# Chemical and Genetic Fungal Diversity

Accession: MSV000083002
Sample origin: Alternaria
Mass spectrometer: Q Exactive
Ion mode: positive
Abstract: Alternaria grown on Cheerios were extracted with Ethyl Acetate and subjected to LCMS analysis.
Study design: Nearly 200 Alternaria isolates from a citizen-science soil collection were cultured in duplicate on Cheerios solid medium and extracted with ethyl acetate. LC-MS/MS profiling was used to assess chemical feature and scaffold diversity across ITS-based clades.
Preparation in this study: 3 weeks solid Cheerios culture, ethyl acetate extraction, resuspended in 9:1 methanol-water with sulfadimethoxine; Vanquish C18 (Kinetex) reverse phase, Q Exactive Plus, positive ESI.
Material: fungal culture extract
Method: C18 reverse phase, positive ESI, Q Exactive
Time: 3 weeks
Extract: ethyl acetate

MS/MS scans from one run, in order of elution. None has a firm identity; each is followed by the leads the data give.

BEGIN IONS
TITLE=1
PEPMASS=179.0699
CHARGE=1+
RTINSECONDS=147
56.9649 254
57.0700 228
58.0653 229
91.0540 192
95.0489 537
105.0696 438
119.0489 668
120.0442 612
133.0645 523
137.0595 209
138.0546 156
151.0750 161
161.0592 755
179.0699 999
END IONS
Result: Ion C10H11O3+, likely [M+H]+ of C10H10O3; structure open. Confidence 0.88.

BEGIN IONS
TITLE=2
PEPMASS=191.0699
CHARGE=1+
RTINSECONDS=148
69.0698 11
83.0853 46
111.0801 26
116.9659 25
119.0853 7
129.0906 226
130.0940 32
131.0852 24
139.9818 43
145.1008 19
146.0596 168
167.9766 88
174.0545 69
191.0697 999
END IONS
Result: Ion formula probably C11H11O3+. A better scan would help confirm this.

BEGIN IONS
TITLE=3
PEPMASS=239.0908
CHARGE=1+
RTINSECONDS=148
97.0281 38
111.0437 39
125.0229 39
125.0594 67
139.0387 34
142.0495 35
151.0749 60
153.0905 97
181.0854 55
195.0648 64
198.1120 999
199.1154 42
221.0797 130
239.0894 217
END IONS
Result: Fragment formulas: 221.0797 C12H13O4+, 195.0648 C10H11O4+, 153.0905 C9H13O2+, 125.0594 C7H9O2+. Ion C12H15O5+, likely [M+H]+ of C12H14O5; structure open. Some main peaks are unassigned, so the spectrum may be mixed.

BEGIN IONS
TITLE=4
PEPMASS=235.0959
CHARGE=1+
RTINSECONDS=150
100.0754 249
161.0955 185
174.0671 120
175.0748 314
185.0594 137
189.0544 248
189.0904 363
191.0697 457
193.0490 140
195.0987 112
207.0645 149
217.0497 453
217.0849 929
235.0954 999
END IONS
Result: Fragments: 217.0849 C13H13O3+, 191.0697 C11H11O3+, 189.0904 C12H13O2+, 175.0748 C11H11O2+. Ion C13H15O4+, likely [M+H]+ of C13H14O4; structure open. Confidence 0.80.

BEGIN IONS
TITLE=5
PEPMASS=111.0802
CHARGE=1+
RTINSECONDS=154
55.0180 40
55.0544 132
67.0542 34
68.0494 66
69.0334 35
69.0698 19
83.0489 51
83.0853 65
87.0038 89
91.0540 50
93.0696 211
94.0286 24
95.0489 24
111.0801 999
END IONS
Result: Fragments: 93.0696 C7H9+, 83.0853 C6H11+, 83.0489 C5H7O+, 69.0334 C4H5O+, 55.0544 C4H7+, 55.0180 C3H3O+. Ion C7H11O+, likely [M+H]+ of C7H10O; structure open. Confidence 0.82.

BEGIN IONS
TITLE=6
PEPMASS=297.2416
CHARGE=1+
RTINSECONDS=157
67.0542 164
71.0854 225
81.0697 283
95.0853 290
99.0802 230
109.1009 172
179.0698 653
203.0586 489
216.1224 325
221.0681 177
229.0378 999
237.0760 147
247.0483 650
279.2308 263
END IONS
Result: Main product ions: 279.2308 C18H31O2+, 95.0853 C7H11+, 81.0697 C6H9+. Ion C18H33O3+, likely [M+H]+ of C18H32O3; structure open. Some main peaks are unassigned, so the spectrum may be mixed.

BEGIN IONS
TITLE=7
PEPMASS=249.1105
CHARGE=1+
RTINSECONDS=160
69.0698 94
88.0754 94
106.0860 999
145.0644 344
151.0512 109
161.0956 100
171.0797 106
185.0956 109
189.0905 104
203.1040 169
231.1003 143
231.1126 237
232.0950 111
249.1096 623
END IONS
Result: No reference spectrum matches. No confident formula. Mass differences fit H2O to 231.1003, C2H4O2 to 189.0905, CH2O2 + H2O to 185.0956. Fragments with one fitting formula: 106.0860 C4H12NO2+, 88.0754 C4H10NO+, 69.0698 C5H9+.

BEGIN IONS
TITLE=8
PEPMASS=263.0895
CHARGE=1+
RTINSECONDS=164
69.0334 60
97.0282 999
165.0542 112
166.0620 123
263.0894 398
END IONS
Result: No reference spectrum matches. Candidate ion formulas, none certain: C14H15O5+ 0.87. Under C14H15O5+: peaks explained: 165.0542 C9H9O3+, 97.0282 C5H5O2+, 69.0334 C4H5O+.

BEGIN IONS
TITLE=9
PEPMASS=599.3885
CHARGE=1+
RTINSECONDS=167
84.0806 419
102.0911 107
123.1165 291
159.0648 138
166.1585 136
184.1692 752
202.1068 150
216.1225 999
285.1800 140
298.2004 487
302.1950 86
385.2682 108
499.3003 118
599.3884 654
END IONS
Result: Fragments: 298.2004 C16H28NO4+, 216.1225 C10H18NO4+, 184.1692 C11H22NO+. Ion formula probably C31H55N2O9+. Confidence 0.67.

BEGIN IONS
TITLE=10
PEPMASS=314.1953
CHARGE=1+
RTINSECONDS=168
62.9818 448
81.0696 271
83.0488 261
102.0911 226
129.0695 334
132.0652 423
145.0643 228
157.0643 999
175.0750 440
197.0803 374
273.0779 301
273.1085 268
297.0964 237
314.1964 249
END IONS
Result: Ion formula probably C16H28NO5+. A better scan would help confirm this. Confidence 0.86.

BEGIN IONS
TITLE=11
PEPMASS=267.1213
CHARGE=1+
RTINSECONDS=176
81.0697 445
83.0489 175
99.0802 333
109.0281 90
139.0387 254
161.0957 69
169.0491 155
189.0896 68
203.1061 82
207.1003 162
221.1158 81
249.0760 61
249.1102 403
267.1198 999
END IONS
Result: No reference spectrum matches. No confident formula. Mass differences fit H2O to 249.1102, CH2O2 to 221.1158, C2H4O2 to 207.1003, CH2O2 + H2O to 203.1061. Fragments with one fitting formula: 169.0491 C8H9O4+, 139.0387 C7H7O3+, 109.0281 C6H5O2+, 99.0802 C6H11O+, 83.0489 C5H7O+, 81.0697 C6H9+.

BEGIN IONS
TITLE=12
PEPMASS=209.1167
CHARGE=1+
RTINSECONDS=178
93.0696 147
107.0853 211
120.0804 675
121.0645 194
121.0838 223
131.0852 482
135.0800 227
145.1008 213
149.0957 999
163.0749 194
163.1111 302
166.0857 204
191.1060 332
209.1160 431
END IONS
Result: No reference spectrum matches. No confident formula. Mass differences fit H2O to 191.1060, CH2O2 to 163.1111, C2H4O2 to 149.0957, CH2O2 + H2O to 145.1008. Fragments with one fitting formula: 163.1111 C11H15O+, 149.0957 C10H13O+, 145.1008 C11H13+, 135.0800 C9H11O+, 131.0852 C10H11+, 121.0645 C8H9O+, 107.0853 C8H11+, 93.0696 C7H9+.

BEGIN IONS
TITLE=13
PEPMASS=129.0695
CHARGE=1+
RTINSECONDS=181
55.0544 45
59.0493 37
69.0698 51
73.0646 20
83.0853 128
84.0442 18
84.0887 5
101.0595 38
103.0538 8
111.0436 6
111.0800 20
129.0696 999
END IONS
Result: The ion is C10H9+.

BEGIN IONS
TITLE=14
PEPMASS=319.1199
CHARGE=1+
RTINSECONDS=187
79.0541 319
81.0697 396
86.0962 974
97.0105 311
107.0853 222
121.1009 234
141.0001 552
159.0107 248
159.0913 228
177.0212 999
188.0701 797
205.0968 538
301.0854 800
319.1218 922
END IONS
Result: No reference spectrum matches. Candidate ion formulas, none certain: C17H20ClN2O2+ 0.80. Top candidate: [M+H]+ of C17H19ClN2O2. Under C17H20ClN2O2+: fragment formulas: 188.0701 C11H10NO2+, 177.0212 C9H6ClN2+, 86.0962 C5H12N+.

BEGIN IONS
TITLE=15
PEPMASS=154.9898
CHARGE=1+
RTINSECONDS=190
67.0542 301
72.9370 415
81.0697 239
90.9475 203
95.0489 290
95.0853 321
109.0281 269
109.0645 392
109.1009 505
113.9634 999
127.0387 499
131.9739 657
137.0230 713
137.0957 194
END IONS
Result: Likely iron adduct ion: FeC4H7N2O+. Confidence 0.93.

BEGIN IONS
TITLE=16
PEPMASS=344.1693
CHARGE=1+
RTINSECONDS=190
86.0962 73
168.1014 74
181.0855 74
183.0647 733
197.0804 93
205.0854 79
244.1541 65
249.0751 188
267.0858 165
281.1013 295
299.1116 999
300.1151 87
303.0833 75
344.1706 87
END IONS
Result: Ion formula probably C16H26NO7+. Confidence 0.62.

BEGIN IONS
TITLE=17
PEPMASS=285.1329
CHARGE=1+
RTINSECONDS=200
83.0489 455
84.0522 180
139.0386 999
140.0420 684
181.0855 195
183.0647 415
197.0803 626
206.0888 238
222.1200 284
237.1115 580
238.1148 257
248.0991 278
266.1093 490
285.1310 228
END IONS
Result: Ion formula probably C14H21O6+. A better scan would help confirm this. Confidence 0.73.

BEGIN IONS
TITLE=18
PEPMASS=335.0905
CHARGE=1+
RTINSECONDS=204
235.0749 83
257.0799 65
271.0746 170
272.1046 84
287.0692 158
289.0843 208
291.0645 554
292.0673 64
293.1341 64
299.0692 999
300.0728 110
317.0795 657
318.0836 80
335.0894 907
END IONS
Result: The ion is C20H15O5+. A better scan would help confirm this. Confidence 0.94.

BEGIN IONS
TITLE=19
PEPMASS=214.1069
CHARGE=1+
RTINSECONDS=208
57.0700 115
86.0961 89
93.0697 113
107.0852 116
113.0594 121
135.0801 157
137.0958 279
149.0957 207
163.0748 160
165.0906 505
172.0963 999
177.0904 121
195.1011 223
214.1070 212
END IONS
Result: Assigned ions: 172.0963 C8H14NO3+, 137.0958 C9H13O+. Ion formula probably C10H16NO4+. Confidence 0.73.

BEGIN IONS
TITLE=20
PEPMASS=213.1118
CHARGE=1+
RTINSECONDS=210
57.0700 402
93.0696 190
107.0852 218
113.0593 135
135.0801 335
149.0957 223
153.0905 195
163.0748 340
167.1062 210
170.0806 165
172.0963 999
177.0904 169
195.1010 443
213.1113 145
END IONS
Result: Assigned ions: 195.1010 C11H15O3+, 57.0700 C4H9+. Ion C11H17O4+, likely [M+H]+ of C11H16O4; structure open. Confidence 0.93.

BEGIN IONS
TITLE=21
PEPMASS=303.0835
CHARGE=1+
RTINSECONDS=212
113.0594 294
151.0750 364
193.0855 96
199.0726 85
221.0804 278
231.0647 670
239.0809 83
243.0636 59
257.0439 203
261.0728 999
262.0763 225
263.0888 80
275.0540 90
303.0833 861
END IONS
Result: Fragments: 261.0728 C12H14NaO5+, 231.0647 C13H11O4+, 151.0750 C9H11O2+, 113.0594 C6H9O2+. Ion formula probably C14H16NaO6+. Confidence 0.59.

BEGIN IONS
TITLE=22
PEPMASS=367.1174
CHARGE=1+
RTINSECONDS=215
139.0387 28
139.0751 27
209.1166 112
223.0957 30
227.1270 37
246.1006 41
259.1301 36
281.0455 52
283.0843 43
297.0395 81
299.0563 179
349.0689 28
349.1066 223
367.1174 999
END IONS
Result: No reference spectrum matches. Candidate ion formulas, none certain: C19H21ClN2NaO2+ 0.11. Mass differences fit H2O to 349.1066, C5H8 to 299.0563. Fragments with one fitting formula: 139.0751 C8H11O2+, 139.0387 C7H7O3+.

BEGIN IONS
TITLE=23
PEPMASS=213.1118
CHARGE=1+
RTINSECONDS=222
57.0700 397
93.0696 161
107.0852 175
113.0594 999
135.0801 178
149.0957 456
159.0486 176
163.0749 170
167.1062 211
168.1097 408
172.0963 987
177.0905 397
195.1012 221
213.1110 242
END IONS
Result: The ion is C11H17O4+. A better scan would help confirm this. Confidence 0.90.
Candidates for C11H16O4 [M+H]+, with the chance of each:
- 3,9-Diethylidene-2,4,8,10-tetraoxaspiro(5.5)undecane, CC=C1OCC2(CO1)COC(=CC)OC2 0.16
- none of these 0.84

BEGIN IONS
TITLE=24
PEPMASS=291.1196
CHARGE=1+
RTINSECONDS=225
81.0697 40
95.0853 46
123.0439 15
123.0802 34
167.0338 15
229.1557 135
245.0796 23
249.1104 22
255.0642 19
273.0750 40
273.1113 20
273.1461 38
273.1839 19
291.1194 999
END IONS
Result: Ion formula probably C14H20NaO5+. A better scan would help confirm this.

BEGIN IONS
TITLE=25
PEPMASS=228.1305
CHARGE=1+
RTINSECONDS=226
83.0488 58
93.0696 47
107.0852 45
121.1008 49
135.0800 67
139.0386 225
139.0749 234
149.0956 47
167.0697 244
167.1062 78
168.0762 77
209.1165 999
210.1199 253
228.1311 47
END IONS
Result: Ion C12H19O4+, likely [M+H]+ of C12H18O4; structure open. What was isolated is the M+1 isotope of that ion. Confidence 0.93.

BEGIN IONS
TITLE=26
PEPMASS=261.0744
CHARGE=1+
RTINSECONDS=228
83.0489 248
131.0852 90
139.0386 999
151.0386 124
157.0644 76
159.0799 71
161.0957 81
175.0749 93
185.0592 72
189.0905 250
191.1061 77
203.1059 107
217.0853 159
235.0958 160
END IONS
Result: Fragment formulas: 189.0905 C12H13O2+, 139.0386 C7H7O3+. Ion formula probably C14H13O5+. Confidence 0.78.

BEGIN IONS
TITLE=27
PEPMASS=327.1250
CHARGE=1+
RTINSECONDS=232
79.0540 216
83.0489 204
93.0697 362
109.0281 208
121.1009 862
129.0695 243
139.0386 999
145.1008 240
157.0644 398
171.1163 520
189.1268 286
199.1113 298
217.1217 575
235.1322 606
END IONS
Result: Fragments: 235.1322 C14H19O3+, 217.1217 C14H17O2+, 171.1163 C13H15+, 139.0386 C7H7O3+. Ion formula probably C16H23O5S+. Confidence 0.78.

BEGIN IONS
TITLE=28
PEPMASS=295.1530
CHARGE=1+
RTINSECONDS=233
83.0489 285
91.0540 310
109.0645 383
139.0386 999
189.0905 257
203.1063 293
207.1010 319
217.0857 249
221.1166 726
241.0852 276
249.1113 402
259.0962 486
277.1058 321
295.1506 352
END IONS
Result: Fragments: 249.1113 C14H17O4+, 221.1166 C13H17O3+, 139.0386 C7H7O3+. Ion C16H23O5+, likely [M+H]+ of C16H22O5; structure open. Confidence 0.86.

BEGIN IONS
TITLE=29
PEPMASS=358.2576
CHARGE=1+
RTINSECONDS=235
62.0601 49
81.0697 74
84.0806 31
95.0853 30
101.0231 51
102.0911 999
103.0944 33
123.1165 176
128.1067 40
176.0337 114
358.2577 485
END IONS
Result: Peaks explained: 123.1165 C9H15+, 102.0911 C5H12NO+. Ion formula probably C19H36NO5+. Confidence 0.61.
Candidates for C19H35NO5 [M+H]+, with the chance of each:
- CCCCOC(=O)CCC(=O)OC1CC(C)(C)N(CCO)C(C)(C)C1 (in silico) 0.12
- none of these 0.88
